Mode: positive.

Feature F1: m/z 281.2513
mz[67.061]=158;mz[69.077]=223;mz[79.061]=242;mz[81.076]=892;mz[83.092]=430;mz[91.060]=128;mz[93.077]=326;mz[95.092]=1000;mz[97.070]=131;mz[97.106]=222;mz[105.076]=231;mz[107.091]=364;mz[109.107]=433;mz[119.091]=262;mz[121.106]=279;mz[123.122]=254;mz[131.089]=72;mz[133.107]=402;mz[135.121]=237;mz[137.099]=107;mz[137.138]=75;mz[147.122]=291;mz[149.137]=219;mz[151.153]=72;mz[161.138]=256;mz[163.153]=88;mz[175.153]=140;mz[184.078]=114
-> Ion formula C18H33O2+; adduct and structure open. Much of the strong signal is not assigned to this ion. Retention time: 405 s.

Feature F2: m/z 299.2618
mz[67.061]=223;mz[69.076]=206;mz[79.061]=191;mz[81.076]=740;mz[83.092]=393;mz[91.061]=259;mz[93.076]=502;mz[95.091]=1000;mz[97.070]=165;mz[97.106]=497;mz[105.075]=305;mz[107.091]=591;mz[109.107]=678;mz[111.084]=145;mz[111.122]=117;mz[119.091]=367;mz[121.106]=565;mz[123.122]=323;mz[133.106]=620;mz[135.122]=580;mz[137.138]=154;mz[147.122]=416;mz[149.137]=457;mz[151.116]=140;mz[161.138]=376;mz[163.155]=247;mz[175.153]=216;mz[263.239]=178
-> Ion formula C18H35O3+; adduct and structure open. Another ion of the same compound would help confirm this. Much of the strong signal is not assigned to this ion. Retention time: 405 s.

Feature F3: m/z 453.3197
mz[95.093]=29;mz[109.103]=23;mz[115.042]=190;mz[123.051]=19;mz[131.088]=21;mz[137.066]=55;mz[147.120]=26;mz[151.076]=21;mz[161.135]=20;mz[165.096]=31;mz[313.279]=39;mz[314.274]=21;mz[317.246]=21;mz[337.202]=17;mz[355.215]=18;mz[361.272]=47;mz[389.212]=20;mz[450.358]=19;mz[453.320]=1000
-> Ion formula C24H46NaO6+; adduct and structure open. A better scan would help confirm this. Retention time: 415 s.

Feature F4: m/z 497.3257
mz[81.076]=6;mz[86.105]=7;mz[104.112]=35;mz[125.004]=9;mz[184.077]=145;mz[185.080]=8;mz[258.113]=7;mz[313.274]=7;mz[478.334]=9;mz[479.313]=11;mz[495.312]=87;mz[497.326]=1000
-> Tentative composition C29H46NaO5+. A better scan would help confirm this. Retention time: 417 s.

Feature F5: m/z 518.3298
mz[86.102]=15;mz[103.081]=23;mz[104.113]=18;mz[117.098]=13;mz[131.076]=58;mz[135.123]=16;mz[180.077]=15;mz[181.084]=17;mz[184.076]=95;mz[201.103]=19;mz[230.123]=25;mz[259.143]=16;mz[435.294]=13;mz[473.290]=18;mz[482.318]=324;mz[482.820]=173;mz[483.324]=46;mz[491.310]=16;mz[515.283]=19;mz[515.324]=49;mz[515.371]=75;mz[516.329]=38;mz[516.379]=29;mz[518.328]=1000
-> Tentative composition C26H49NO7P+. A better scan would help confirm this. Retention time: 423 s.

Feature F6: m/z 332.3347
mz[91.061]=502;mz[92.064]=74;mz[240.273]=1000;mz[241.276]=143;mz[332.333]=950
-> Ion formula C23H42N+; adduct and structure open. A better scan would help confirm this. Much of the strong signal is not assigned to this ion. Retention time: 423 s.

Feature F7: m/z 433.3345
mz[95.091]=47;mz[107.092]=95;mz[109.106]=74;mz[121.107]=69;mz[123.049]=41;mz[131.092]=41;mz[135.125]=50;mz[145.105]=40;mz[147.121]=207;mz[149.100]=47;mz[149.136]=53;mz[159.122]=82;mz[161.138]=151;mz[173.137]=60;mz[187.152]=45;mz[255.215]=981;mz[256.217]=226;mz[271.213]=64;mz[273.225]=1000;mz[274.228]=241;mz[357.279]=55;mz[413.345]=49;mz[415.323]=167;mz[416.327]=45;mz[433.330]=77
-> Tentative composition C27H45O4+. A better scan would help confirm this. Retention time: 430 s.

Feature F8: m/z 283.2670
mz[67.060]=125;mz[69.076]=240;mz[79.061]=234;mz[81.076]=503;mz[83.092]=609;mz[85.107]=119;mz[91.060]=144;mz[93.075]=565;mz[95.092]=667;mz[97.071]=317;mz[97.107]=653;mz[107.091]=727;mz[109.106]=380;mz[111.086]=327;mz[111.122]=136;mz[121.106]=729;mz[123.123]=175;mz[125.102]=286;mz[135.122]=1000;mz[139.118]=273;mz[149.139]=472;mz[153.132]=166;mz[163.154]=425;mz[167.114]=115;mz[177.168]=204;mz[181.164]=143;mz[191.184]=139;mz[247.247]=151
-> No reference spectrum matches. No formula scored well. Precursor loses 2 H2O to 247.247. Retention time: 433 s.

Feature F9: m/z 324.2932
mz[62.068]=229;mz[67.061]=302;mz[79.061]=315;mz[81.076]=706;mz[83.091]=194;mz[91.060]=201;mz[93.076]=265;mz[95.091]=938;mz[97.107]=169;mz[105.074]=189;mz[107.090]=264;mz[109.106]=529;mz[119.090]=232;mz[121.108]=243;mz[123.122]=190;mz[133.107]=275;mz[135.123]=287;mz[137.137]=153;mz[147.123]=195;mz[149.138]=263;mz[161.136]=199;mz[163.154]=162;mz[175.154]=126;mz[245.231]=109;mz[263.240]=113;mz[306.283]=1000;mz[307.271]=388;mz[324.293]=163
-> Tentative composition C20H38NO2+. A better scan would help confirm this. Much of the strong signal is not assigned to this ion. Retention time: 435 s.

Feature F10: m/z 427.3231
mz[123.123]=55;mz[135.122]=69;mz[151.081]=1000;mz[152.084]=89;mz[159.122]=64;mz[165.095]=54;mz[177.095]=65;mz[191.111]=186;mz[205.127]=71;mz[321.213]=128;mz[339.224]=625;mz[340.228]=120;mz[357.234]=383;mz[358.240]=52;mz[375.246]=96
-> Tentative composition C28H43O3+. Much of the strong signal is not assigned to this ion. Retention time: 436 s.

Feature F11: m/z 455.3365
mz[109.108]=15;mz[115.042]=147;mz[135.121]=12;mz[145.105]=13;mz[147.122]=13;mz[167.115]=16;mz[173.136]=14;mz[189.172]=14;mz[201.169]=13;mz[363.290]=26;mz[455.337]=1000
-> Ion formula C24H48NaO6+; adduct and structure open. A better scan would help confirm this. Retention time: 438 s.

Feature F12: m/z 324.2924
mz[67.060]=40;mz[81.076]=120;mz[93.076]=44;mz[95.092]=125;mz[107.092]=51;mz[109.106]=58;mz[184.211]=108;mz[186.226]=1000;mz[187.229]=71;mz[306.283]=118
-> Ion formula C20H38NO2+; adduct and structure open. Much of the strong signal is not assigned to this ion. Retention time: 441 s.

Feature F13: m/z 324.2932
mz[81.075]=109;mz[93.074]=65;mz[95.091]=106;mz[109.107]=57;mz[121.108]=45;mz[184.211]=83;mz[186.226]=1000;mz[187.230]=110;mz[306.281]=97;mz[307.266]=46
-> Ion formula C20H38NO2+; adduct and structure open. Much of the strong signal is not assigned to this ion. Retention time: 443 s.

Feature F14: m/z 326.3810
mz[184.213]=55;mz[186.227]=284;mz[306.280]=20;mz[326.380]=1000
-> Tentatively Didecyl-dimethylammonium, CCCCCCCCCC[N+](C)(C)CCCCCCCCCC or a related isomer (C22H48N, [M]+). Retention time: 453 s.

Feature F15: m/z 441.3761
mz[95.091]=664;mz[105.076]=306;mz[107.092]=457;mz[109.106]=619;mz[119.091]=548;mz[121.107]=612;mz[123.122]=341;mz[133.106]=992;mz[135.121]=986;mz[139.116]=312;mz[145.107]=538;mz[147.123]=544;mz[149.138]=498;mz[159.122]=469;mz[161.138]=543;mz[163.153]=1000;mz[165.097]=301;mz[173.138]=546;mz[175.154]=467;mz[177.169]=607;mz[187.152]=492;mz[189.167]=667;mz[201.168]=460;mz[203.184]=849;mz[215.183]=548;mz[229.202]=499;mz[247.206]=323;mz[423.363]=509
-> Ion formula C30H49O2+; adduct and structure open. A better scan would help confirm this. Much of the strong signal is not assigned to this ion. Retention time: 454 s.

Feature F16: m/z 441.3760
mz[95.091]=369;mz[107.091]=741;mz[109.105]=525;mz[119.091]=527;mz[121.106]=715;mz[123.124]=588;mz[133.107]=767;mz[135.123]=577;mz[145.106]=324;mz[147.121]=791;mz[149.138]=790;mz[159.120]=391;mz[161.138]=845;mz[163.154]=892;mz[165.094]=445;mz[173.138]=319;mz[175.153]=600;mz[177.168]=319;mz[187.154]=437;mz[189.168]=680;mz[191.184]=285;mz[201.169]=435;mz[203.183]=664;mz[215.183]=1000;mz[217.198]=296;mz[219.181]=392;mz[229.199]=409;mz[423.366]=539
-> Ion formula C30H49O2+; adduct and structure open. A better scan would help confirm this. Much of the strong signal is not assigned to this ion. Retention time: 454 s.

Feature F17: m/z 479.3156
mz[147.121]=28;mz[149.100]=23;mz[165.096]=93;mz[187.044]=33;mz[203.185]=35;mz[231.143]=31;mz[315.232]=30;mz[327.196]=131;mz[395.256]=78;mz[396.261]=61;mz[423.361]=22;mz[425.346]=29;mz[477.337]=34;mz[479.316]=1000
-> Tentative composition C29H44NaO4+. A better scan would help confirm this. Retention time: 458 s.

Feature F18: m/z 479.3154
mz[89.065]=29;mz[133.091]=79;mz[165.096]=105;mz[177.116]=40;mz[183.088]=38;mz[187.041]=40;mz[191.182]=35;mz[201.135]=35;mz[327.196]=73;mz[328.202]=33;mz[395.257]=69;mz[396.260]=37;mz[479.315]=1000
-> C29H44NaO4+; most likely C29H44O4 as [M+Na]+. No structure assigned. Retention time: 459 s.

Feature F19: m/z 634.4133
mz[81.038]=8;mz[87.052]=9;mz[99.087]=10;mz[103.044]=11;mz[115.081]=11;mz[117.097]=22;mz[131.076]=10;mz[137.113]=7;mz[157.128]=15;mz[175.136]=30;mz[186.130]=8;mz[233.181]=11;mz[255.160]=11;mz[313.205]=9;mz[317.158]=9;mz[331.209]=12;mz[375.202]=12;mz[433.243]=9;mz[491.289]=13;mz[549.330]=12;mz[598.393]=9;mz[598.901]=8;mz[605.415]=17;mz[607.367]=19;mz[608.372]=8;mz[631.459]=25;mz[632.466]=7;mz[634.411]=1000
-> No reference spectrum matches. No formula scored well. Precursor loses 2 H2O to 598.393. Retention time: 478 s.

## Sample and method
Species: Mus musculus
Instrument: impact
Preparation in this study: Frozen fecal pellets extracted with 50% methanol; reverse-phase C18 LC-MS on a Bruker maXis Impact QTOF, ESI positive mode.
Health: healthy
Infection phase: post
Treatment: uninfected control
Material: feces
Latitude and longitude as deposited: 32.84 N, 117.26 W
Method: LC-MS C18 positive ESI, maXis Impact
Time: day 90 post-infection
Extract: 50% methanol
Tags: Chagas, fecal, Trypanosoma cruzi
MassIVE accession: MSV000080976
